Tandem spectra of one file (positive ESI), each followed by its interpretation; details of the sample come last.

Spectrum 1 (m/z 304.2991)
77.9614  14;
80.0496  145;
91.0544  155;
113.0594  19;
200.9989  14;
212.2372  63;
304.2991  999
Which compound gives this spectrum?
[M]+ of C21H38N; a weak lead is Benzododecinium, CCCCCCCCCCCC[N+](C)(C)Cc1ccccc1 or something close to it. Estimated probability 0.68. RT = 6.3 min.
Candidates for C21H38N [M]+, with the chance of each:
Benzododecinium, CCCCCCCCCCCC[N+](C)(C)Cc1ccccc1 68%
Cetylpyridinium, CCCCCCCCCCCCCCCC[n+]1ccccc1 6%
other 26%

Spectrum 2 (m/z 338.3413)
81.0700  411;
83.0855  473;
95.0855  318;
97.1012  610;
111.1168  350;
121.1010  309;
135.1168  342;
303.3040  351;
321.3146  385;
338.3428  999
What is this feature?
Mass differences fit NH3 to 321.3146, H2O + NH3 to 303.3040. Peaks explained: 321.3146 C22H41O+, 303.3040 C22H39+, 111.1168 C8H15+, 97.1012 C7H13+, 83.0855 C6H11+, 81.0700 C6H9+. Ion C22H44NO+, likely [M+H]+ of C22H43NO; structure open. Estimated probability 0.95. RT = 6.2 min

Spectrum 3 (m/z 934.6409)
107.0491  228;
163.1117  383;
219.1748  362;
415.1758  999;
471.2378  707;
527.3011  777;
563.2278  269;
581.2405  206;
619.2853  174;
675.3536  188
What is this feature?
Assigned ions: 527.3011 C31H43O7+, 471.2378 C27H35O7+, 415.1758 C23H27O7+, 219.1748 C15H23O+, 163.1117 C11H15O+, 107.0491 C7H7O+. Likely CC(C)(C)c1cc(CCC(=O)OCC(CO)(COC(=O)CCc2cc(C(C)(C)C)c(O)c(C(C)(C)C)c2)COC(=O)CCc2cc(C(C)(C)C)c(O)c(C(C)(C)C)c2)cc(C(C)(C)C)c1O (C56H84O10, [M+NH4]+). Estimated probability 0.74. RT = 6.0 min.
Candidates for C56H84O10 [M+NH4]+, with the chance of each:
CC(C)(C)c1cc(CCC(=O)OCC(CO)(COC(=O)CCc2cc(C(C)(C)C)c(O)c(C(C)(C)C)c2)COC(=O)CCc2cc(C(C)(C)C)c(O)c(C(C)(C)C)c2)cc(C(C)(C)C)c1O 74%
other 26%

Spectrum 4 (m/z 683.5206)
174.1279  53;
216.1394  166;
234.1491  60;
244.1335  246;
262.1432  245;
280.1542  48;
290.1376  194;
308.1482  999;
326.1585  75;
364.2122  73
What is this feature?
Assigned ions: 262.1432 C15H20NO3+, 244.1335 C15H18NO2+, 216.1394 C14H18NO+. Tentative composition C38H71N2O8+. RT = 6.1 min

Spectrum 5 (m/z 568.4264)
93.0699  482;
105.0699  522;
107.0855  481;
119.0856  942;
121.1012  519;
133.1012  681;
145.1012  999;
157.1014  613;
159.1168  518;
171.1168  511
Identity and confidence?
By mass alone: 171.1168 C13H15+, 159.1168 C12H15+, 157.1014 C12H13+, 145.1012 C11H13+, 133.1012 C10H13+, 121.1012 C9H13+, 119.0856 C9H11+, 105.0699 C8H9+. Candidate ion formulas, none certain: C38H54N3O+ (score 0.39, explains 100%). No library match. RT = 6.0 min

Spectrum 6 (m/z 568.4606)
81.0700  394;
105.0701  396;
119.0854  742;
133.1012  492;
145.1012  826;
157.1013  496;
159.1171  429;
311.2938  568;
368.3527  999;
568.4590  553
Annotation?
By mass alone: 159.1171 C12H15+, 157.1013 C12H13+, 145.1012 C11H13+, 133.1012 C10H13+, 119.0854 C9H11+, 105.0701 C8H9+, 81.0700 C6H9+. No confident formula. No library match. RT = 5.9 min

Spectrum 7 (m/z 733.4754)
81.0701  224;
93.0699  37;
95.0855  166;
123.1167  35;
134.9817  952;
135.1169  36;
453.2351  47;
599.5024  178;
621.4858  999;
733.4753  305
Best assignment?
Tentative composition C40H71NaO8P+. Estimated probability 0.76. RT = 6.2 min

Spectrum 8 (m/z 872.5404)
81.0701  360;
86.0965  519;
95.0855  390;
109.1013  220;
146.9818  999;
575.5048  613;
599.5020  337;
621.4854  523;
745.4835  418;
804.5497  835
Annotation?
By mass alone: 109.1013 C8H13+, 95.0855 C7H11+, 86.0965 C5H12N+, 81.0701 C6H9+. Possible markers: 86.0965 (leucine or isoleucine immonium). No confident formula. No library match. RT = 6.2 min

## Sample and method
Organism: Zea mays, Bacillus subtilis
Instrument: Q-Exactive
Preparation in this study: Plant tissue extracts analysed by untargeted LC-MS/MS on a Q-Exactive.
Material: sprout
Time: time point T2
Project: Corn Time Laps II
MassIVE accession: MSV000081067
